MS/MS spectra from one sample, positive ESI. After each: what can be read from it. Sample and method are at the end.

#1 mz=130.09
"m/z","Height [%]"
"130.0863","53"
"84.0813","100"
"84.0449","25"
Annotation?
No confident formula. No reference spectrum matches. tR 1.1 min.

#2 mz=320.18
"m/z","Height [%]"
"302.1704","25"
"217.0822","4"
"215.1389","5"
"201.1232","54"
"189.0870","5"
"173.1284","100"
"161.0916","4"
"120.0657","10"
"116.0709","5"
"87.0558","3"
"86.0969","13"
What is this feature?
By mass alone: 173.1284 C8H17N2O2+, 120.0657 C4H10NO3+, 86.0969 C5H12N+. No confident formula. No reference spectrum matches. tR 1.1 min.

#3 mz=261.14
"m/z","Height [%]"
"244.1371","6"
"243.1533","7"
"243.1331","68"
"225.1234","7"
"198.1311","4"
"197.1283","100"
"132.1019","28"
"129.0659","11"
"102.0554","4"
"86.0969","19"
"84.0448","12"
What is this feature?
By mass alone: 129.0659 C5H9N2O2+, 86.0969 C5H12N+, 84.0448 C4H6NO+. No confident formula. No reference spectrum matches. tR 1.0 min.

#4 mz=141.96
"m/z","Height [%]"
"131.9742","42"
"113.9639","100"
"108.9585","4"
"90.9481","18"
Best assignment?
Reads as inorganic or metal-containing ion. tR 1.2 min.

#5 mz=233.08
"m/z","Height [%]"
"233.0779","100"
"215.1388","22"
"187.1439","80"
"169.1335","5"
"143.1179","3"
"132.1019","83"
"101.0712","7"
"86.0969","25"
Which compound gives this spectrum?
By mass alone: 101.0712 C4H9N2O+, 86.0969 C5H12N+. No confident formula. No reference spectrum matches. tR 1.1 min.

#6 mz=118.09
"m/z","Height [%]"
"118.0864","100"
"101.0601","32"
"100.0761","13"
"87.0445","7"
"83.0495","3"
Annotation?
No confident formula. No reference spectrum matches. tR 1.1 min.

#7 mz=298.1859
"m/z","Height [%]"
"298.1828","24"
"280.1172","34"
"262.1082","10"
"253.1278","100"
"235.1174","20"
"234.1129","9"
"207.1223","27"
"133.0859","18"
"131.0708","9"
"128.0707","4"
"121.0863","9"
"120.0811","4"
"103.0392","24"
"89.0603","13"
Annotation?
By mass alone: 133.0859 C6H13O3+, 121.0863 C5H13O3+, 89.0603 C4H9O2+. No confident formula. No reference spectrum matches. tR 1.2 min.

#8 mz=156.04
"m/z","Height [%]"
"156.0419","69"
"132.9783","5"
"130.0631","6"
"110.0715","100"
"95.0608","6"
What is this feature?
No confident formula. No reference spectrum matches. tR 1.0 min.

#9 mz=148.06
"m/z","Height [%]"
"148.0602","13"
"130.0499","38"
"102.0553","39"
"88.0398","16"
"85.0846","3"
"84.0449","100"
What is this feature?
By mass alone: 130.0499 C5H8NO3+, 102.0553 C4H8NO2+, 88.0398 C3H6NO2+, 84.0449 C4H6NO+. No confident formula. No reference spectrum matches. tR 1.2 min.

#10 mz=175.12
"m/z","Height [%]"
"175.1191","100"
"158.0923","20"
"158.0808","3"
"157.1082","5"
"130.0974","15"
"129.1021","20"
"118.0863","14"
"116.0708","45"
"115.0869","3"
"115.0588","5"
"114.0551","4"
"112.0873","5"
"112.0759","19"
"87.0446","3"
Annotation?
By mass alone: 158.0923 C6H12N3O2+, 157.1082 C6H13N4O+, 130.0974 C5H12N3O+, 129.1021 C6H13N2O+, 118.0863 C5H12NO2+, 116.0708 C5H10NO2+, 115.0869 C5H11N2O+, 114.0551 C5H8NO2+. No confident formula. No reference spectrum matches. tR 1.1 min.

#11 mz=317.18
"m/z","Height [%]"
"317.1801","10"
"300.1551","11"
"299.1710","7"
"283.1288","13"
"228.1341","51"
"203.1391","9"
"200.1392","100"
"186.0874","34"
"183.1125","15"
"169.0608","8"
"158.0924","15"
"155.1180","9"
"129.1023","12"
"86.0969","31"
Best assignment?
By mass alone: 158.0924 C6H12N3O2+, 129.1023 C6H13N2O+, 86.0969 C5H12N+. No confident formula. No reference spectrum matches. tR 1.2 min.

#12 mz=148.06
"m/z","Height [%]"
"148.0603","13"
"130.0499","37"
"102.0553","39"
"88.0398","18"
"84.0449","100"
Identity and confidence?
By mass alone: 130.0499 C5H8NO3+, 102.0553 C4H8NO2+, 88.0398 C3H6NO2+, 84.0449 C4H6NO+. No confident formula. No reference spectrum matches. tR 1.1 min.

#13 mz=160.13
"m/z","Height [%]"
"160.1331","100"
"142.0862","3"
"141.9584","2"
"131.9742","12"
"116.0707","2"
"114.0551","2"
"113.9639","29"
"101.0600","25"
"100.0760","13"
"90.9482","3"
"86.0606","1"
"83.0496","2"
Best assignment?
No confident formula. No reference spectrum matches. tR 1.2 min.

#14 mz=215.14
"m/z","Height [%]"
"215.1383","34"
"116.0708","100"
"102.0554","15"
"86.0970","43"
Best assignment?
By mass alone: 116.0708 C5H10NO2+, 102.0554 C4H8NO2+, 86.0970 C5H12N+. No confident formula. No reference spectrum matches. tR 1.1 min.

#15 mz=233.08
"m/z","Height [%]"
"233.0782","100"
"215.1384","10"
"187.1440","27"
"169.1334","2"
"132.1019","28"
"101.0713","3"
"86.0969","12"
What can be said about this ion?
By mass alone: 101.0713 C4H9N2O+, 86.0969 C5H12N+. No confident formula. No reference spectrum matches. tR 1.0 min.

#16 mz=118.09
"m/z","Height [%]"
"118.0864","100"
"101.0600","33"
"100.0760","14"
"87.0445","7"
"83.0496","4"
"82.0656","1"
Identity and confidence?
No confident formula. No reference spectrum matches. tR 1.1 min.

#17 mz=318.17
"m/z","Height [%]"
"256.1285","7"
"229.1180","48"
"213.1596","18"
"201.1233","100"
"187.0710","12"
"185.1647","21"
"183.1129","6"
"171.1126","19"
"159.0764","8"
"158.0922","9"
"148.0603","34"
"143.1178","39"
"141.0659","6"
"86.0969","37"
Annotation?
By mass alone: 171.1126 C8H15N2O2+, 158.0922 C6H12N3O2+, 143.1178 C7H15N2O+, 141.0659 C6H9N2O2+, 86.0969 C5H12N+. No confident formula. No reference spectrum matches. tR 1.1 min.

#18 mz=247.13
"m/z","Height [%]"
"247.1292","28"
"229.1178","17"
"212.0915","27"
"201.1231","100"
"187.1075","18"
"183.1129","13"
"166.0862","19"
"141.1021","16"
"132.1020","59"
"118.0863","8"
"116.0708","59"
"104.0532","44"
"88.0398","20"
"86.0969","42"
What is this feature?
By mass alone: 141.1021 C7H13N2O+, 132.1020 C6H14NO2+, 118.0863 C5H12NO2+, 116.0708 C5H10NO2+, 88.0398 C3H6NO2+, 86.0969 C5H12N+. No confident formula. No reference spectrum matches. tR 1.2 min.

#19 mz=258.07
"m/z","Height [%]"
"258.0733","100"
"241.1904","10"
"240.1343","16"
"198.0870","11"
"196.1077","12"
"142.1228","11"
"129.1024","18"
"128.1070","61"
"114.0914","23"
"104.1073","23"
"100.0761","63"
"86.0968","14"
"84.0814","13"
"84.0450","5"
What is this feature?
No confident formula. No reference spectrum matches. tR 1.0 min.

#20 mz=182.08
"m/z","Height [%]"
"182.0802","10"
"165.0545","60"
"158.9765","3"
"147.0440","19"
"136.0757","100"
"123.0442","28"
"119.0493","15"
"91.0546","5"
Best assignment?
By mass alone: 136.0757 C8H10NO+, 123.0442 C7H7O2+, 91.0546 C7H7+. No confident formula. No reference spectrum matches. tR 1.1 min.

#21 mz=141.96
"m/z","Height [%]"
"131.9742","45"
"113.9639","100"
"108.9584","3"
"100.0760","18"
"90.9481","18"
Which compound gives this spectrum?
Reads as inorganic or metal-containing ion. tR 1.0 min.

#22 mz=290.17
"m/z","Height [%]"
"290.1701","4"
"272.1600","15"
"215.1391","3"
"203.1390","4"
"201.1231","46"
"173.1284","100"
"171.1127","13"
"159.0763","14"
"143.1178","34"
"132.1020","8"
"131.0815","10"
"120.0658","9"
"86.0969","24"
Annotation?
By mass alone: 173.1284 C8H17N2O2+, 171.1127 C8H15N2O2+, 159.0763 C6H11N2O3+, 143.1178 C7H15N2O+, 132.1020 C6H14NO2+, 131.0815 C5H11N2O2+, 120.0658 C4H10NO3+, 86.0969 C5H12N+. No confident formula. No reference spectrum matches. tR 1.1 min.

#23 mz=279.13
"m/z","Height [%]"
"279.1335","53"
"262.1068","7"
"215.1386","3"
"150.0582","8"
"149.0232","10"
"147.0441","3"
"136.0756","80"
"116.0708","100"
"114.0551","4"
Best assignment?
By mass alone: 136.0756 C8H10NO+, 116.0708 C5H10NO2+. No confident formula. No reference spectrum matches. tR 1.3 min.

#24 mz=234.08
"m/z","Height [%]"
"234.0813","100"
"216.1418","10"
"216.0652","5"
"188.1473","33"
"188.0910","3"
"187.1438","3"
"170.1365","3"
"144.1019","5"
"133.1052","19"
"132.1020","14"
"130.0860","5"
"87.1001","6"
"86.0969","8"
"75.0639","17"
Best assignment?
By mass alone: 144.1019 C7H14NO2+, 132.1020 C6H14NO2+, 130.0860 C6H12NO2+, 86.0969 C5H12N+. No confident formula. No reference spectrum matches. tR 1.0 min.

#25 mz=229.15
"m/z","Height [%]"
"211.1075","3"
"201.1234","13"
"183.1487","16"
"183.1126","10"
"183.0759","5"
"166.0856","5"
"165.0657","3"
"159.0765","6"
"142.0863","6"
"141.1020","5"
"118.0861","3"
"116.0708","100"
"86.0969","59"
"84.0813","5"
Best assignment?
By mass alone: 86.0969 C5H12N+, 84.0813 C5H10N+. No confident formula. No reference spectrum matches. tR 1.2 min.

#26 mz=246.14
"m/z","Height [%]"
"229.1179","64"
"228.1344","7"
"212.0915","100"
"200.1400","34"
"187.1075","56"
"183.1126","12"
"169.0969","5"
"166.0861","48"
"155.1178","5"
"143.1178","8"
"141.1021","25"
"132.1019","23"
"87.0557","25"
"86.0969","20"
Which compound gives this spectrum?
By mass alone: 155.1178 C8H15N2O+, 143.1178 C7H15N2O+, 141.1021 C7H13N2O+, 87.0557 C3H7N2O+. No confident formula. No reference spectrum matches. tR 1.0 min.

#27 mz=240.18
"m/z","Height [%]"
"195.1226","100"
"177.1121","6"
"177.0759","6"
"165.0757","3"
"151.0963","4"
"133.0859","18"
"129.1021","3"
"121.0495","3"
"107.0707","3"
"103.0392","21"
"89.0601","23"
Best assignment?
No confident formula. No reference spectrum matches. tR 1.1 min.

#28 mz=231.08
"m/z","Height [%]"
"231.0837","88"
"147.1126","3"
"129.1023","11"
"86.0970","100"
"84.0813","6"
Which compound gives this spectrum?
By mass alone: 129.1023 C6H13N2O+, 86.0970 C5H12N+, 84.0813 C5H10N+. No confident formula. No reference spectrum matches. tR 1.2 min.

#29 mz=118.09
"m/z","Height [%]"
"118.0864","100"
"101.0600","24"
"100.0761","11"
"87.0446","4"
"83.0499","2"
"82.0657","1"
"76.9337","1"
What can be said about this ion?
No confident formula. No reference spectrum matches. tR 1.2 min.

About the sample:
Organism: Homo sapiens
Acquired on: Q Exactive
Method: Q Exactive
Material: feces
Study: AMG SeedGrant
Accession: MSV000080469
